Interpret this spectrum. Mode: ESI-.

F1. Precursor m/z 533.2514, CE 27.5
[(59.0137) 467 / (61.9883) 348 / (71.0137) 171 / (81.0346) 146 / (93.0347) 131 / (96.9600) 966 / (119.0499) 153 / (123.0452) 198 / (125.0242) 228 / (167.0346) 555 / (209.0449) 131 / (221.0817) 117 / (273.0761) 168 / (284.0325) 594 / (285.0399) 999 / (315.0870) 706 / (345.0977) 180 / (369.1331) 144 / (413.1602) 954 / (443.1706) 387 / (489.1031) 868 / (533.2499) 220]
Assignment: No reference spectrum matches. No confident formula. Low-mass fragments fit 93.0347 C6H5O-, 81.0346 C5H5O-, 71.0137 C3H3O2-, 59.0137 C2H3O2-.

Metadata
Organism listed for the study: Salix chienii
Instrument: Q Exactive
Data set: Reference metabolome of Salix chienii, several tissues, redundant spectra removed
